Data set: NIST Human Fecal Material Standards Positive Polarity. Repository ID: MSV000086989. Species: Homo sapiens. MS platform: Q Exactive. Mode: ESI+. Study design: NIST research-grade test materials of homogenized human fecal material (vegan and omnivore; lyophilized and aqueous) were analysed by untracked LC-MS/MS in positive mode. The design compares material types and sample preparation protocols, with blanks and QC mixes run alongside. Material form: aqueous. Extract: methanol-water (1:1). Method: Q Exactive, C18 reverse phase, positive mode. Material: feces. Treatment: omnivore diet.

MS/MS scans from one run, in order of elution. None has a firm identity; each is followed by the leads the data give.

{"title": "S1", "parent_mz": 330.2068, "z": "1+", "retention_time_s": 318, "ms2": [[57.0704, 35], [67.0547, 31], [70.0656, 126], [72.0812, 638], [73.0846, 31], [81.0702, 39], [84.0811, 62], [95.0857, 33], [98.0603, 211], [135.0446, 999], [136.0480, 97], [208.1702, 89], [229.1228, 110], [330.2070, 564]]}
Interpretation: [M+H]+ of C20H27NO3; best candidate, uncertain: Piperamide-C9:1, O=C(CCCCCCC=Cc1ccc2c(c1)OCO2)N1CCCC1. Likely class: Benzodioxoles. Confidence 0.66.
Fragment ions: m/z 70.0656 C4H8N+; m/z 72.0812 C4H10N+; m/z 84.0811 C5H10N+; m/z 98.0603 C5H8NO+; m/z 135.0446 C8H7O2+ (C12H21NO lost); m/z 208.1702 C13H22NO+ (C7H6O2 lost); m/z 229.1228 C15H17O2+ (C5H11NO lost); m/z 330.2070 precursor
Ranked candidates for C20H27NO3 [M+H]+: 66% Piperamide-C9:1, O=C(CCCCCCC=Cc1ccc2c(c1)OCO2)N1CCCC1; 34% none of these

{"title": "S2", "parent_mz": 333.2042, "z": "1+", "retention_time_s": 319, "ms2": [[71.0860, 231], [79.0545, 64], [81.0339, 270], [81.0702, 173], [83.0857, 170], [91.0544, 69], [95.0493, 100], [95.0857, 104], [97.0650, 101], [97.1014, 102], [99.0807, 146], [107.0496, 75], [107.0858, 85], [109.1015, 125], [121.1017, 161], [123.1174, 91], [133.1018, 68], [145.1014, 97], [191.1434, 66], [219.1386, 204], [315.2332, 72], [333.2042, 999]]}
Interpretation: Fragments with one fitting formula: 133.1018 C10H13+, 123.1174 C9H15+, 121.1017 C9H13+, 109.1015 C8H13+, 107.0858 C8H11+, 107.0496 C7H7O+, 99.0807 C6H11O+, 97.1014 C7H13+, 97.0650 C6H9O+, 95.0857 C7H11+, 95.0493 C6H7O+, 91.0544 C7H7+, 83.0857 C6H11+, 81.0702 C6H9+, 81.0339 C5H5O+, 79.0545 C6H7+, 71.0860 C5H11+. Possible markers: 91.0544 (benzyl or tropylium). Formula candidates: C18H30NaO4+, score 0.26.

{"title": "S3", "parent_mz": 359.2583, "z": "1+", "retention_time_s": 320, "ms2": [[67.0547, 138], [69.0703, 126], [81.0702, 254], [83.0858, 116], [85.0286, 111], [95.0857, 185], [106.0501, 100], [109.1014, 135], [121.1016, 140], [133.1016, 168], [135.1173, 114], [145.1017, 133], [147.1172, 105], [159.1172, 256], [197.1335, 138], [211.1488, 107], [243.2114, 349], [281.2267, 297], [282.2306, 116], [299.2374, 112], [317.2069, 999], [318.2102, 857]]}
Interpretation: Composition C23H35O3+; not identified further. Confidence 0.91.
Fragment ions: m/z 67.0547 C5H7+; m/z 69.0703 C5H9+; m/z 81.0702 C6H9+; m/z 83.0858 C6H11+; m/z 85.0286 C4H5O2+; m/z 95.0857 C7H11+; m/z 109.1014 C8H13+; m/z 121.1016 C9H13+; m/z 133.1016 C10H13+; m/z 135.1173 C10H15+; m/z 145.1017 C11H13+; m/z 147.1172 C11H15+; m/z 159.1172 C12H15+; m/z 197.1335 C15H17+ (C8H18O3 lost); m/z 211.1488 C16H19+ (C7H16O3 lost); m/z 243.2114 C18H27+ (C5H8O3 lost); m/z 281.2267 C21H29+ (C2H6O3 lost); m/z 299.2374 C21H31O+ (C2H4O2 lost)
Ranked candidates for C23H34O3 [M+H]+: 15% Pregnenolone acetate, CC(=O)OC1CCC2(C)C(=CCC3C2CCC2(C)C(C(C)=O)CCC32)C1; 14% CC(=O)OC1CCC2(C)C(CCC3C2CCC24CCC(=O)C2CCC34)C1; 3% C#CC1(O)CCC2(C)C(CCC3C2CCC2(C)C(OC(C)=O)CCC32)C1; 68% none of these

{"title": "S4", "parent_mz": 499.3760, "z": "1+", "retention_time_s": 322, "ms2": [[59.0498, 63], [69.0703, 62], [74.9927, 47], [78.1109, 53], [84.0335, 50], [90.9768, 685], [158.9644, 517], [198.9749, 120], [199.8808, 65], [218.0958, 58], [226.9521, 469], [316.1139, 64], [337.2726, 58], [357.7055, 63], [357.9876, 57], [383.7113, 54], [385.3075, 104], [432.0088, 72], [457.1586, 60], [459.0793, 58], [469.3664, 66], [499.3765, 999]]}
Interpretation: Fragments with one fitting formula: 69.0703 C5H9+, 59.0498 C3H7O+.

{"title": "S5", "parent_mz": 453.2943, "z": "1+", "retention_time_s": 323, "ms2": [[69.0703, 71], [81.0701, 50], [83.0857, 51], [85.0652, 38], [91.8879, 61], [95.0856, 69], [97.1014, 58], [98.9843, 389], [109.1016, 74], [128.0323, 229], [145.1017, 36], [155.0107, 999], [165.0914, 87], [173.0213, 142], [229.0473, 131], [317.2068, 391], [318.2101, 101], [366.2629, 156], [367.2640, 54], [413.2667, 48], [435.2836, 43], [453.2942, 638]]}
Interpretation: C22H42N2NaO6+; most likely C22H42N2O6 as [M+Na]+. No structure assigned. A better scan would help confirm this. Confidence 0.90.
Fragment ions: m/z 69.0703 C5H9+; m/z 81.0701 C6H9+; m/z 83.0857 C6H11+; m/z 95.0856 C7H11+; m/z 97.1014 C7H13+; m/z 109.1016 C8H13+; m/z 128.0323 C3H7NNaO3+; m/z 165.0914 C10H13O2+; m/z 366.2629 C19H37NNaO4+ (C3H5NO2 lost); m/z 435.2836 C22H40N2NaO5+ (H2O lost); m/z 453.2942 precursor
Ranked candidates for C22H42N2O6 [M+Na]+: 4% N-3-hydroxy-13-methyl-hexadecanoyl glycyl-serine, CC(C)CCCCCCCCCCCC(O)CC(=O)NCC(=O)NC(CO)C(=O)O; 3% CCCCCCCCCCCCCCCC(=O)NC(CO)C(=O)NC(CO)C(=O)O (in silico); 3% CCCC(C)CCCCCCCCCC(O)CC(=O)NCC(=O)NC(CO)C(=O)O; 90% none of these

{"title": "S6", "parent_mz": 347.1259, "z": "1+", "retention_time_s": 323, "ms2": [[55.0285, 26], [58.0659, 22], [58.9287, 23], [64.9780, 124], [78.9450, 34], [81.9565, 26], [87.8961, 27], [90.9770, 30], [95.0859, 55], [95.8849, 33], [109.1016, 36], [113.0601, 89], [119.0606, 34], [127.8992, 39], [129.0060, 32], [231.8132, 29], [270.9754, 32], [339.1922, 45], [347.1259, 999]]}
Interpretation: Composition C20H20NaO4+; not identified further. Another ion of the same compound would help confirm this.

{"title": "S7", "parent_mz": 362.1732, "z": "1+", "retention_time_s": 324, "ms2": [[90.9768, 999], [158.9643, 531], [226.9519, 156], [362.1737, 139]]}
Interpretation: Composition C21H25NNaO3+; not identified further. Another ion of the same compound would help confirm this. Much of the strong signal is not assigned to this ion.

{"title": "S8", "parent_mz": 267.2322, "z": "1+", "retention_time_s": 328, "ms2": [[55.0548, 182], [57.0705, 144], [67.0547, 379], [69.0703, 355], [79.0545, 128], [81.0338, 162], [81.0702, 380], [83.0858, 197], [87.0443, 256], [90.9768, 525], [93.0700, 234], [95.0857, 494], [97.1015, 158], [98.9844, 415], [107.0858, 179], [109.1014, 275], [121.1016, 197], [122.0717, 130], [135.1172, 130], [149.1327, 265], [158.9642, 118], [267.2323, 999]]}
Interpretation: Composition C17H31O2+; not identified further. Confidence 1.00.
Fragment ions: m/z 55.0548 C4H7+; m/z 57.0705 C4H9+; m/z 67.0547 C5H7+; m/z 69.0703 C5H9+ (C12H22O2 lost); m/z 79.0545 C6H7+ (C11H24O2 lost); m/z 81.0338 C5H5O+ (C12H26O lost); m/z 81.0702 C6H9+ (C11H22O2 lost); m/z 83.0858 C6H11+ (C11H20O2 lost); m/z 87.0443 C4H7O2+ (C13H24 lost); m/z 93.0700 C7H9+ (C10H22O2 lost); m/z 95.0857 C7H11+ (C10H20O2 lost); m/z 97.1015 C7H13+ (C10H18O2 lost); m/z 107.0858 C8H11+ (C9H20O2 lost); m/z 109.1014 C8H13+ (C9H18O2 lost); m/z 121.1016 C9H13+ (C8H18O2 lost); m/z 135.1172 C10H15+ (C7H16O2 lost); m/z 149.1327 C11H17+ (C6H14O2 lost); m/z 267.2323 precursor

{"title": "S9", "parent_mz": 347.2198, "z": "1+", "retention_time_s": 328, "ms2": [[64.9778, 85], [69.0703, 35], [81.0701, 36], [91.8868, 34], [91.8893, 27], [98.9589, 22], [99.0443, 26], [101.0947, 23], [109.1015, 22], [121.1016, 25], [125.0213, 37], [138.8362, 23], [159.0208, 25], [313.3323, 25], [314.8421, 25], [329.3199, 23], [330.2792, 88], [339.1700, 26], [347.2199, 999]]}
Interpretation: Best ion formula, uncertain: C19H32NaO4+. Another ion of the same compound would help confirm this.

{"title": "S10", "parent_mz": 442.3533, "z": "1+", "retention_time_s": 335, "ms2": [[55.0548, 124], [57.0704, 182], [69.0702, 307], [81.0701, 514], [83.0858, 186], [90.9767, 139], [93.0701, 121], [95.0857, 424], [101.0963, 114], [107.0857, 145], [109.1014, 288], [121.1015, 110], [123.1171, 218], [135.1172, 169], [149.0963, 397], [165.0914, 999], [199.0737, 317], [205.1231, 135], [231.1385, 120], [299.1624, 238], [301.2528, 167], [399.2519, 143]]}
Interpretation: Formula candidates: C25H48NO5+, score 0.67. If C25H48NO5+: assigned ions: 231.1385 C15H19O2+, 205.1231 C13H17O2+, 165.0914 C10H13O2+, 149.0963 C10H13O+, 135.1172 C10H15+, 123.1171 C9H15+, 121.1015 C9H13+, 109.1014 C8H13+, 107.0857 C8H11+, 101.0963 C6H13O+, 95.0857 C7H11+, 93.0701 C7H9+, 83.0858 C6H11+, 81.0701 C6H9+, 69.0702 C5H9+, 57.0704 C4H9+, 55.0548 C4H7+.

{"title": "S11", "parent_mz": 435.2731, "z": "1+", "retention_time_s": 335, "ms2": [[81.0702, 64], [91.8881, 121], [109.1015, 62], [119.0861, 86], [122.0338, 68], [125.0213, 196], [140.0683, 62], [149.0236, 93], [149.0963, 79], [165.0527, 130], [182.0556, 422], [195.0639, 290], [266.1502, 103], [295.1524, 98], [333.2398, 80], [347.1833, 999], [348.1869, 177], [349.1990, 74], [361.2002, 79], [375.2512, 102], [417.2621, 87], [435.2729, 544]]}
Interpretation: Best ion formula, uncertain: C23H40NaO6+. Another ion of the same compound would help confirm this. Confidence 0.83.
Fragment ions: m/z 81.0702 C6H9+; m/z 109.1015 C8H13+; m/z 119.0861 C9H11+; m/z 125.0213 C4H6NaO3+; m/z 149.0236 C8H5O3+; m/z 149.0963 C10H13O+; m/z 165.0527 C7H10NaO3+; m/z 195.0639 C8H12NaO4+; m/z 295.1524 C14H24NaO5+ (C9H16O lost); m/z 333.2398 C19H34NaO3+ (C4H6O3 lost); m/z 347.1833 C18H28NaO5+ (C5H12O lost); m/z 349.1990 C18H30NaO5+ (C5H10O lost); m/z 361.2002 C19H30NaO5+ (C4H10O lost); m/z 375.2512 C21H36NaO4+ (C2H4O2 lost); m/z 417.2621 C23H38NaO5+ (H2O lost); m/z 435.2729 precursor

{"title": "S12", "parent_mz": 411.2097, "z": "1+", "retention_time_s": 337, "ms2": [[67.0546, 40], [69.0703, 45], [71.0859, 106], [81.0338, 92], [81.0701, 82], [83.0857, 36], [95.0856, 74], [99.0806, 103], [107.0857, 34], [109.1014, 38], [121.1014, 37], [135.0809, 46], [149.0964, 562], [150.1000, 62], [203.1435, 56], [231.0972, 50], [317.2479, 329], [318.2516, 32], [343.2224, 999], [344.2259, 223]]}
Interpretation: Fragments with one fitting formula: 149.0964 C10H13O+, 99.0806 C6H11O+, 95.0856 C7H11+, 81.0701 C6H9+, 81.0338 C5H5O+, 71.0859 C5H11+.

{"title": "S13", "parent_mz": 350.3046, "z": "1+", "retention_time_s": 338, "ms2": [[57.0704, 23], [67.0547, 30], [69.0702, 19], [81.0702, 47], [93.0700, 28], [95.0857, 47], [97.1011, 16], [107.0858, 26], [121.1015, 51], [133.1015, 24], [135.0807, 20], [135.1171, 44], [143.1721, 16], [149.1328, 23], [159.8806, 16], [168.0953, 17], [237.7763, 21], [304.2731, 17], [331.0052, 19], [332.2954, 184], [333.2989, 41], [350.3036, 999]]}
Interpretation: Mass differences fit H2O to 332.2954. Formula candidates: C22H40NO2+, score 0.89. Top candidate: [M+H]+ of C22H39NO2. If C22H40NO2+: main product ions: 332.2954 C22H38NO+, 149.1328 C11H17+, 135.1171 C10H15+, 135.0807 C9H11O+, 133.1015 C10H13+, 121.1015 C9H13+, 107.0858 C8H11+, 97.1011 C7H13+, 95.0857 C7H11+, 93.0700 C7H9+, 81.0702 C6H9+, 69.0702 C5H9+, 67.0547 C5H7+, 57.0704 C4H9+. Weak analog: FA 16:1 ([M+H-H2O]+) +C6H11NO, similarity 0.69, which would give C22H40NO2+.

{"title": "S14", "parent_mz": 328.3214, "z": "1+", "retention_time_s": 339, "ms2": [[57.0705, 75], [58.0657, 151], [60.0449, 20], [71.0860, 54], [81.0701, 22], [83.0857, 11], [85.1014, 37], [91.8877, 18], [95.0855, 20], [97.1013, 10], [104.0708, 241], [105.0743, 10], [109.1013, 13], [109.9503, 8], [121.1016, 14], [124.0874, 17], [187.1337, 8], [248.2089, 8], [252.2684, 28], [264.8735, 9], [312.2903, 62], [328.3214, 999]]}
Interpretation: [M+H]+ of C20H41NO2; probably carboxymethyl-hexadecyl-dimethylazanium, CCCCCCCCCCCCCCCC[N+](C)(C)CC(=O)[O-] or a near isomer. Likely class: Carboxylic acids and derivatives. Confidence 0.78.
Fragment ions: m/z 57.0705 C4H9+; m/z 58.0657 C3H8N+; m/z 60.0449 C2H6NO+; m/z 71.0860 C5H11+; m/z 81.0701 C6H9+; m/z 83.0857 C6H11+; m/z 85.1014 C6H13+; m/z 95.0855 C7H11+; m/z 97.1013 C7H13+; m/z 104.0708 C4H10NO2+; m/z 109.1013 C8H13+; m/z 121.1016 C9H13+; m/z 252.2684 C17H34N+ (C3H8O2 lost); m/z 312.2903 C19H38NO2+ (CH4 lost); m/z 328.3214 precursor
Ranked candidates for C20H41NO2 [M+H]+: 78% carboxymethyl-hexadecyl-dimethylazanium, CCCCCCCCCCCCCCCC[N+](C)(C)CC(=O)[O-]; 22% none of these

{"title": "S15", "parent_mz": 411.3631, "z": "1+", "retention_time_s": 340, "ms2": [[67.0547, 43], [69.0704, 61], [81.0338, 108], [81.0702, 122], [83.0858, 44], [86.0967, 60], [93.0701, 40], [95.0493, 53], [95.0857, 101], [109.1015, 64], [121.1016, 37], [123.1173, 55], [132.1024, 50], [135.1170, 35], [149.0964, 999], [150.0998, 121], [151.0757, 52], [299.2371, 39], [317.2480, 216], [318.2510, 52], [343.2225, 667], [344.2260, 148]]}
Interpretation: Best ion formula, uncertain: C29H47O+. Another ion of the same compound would help confirm this. Confidence 0.59.
Fragment ions: m/z 67.0547 C5H7+; m/z 69.0704 C5H9+; m/z 81.0338 C5H5O+; m/z 81.0702 C6H9+; m/z 83.0858 C6H11+; m/z 95.0493 C6H7O+; m/z 95.0857 C7H11+; m/z 109.1015 C8H13+; m/z 123.1173 C9H15+; m/z 149.0964 C10H13O+
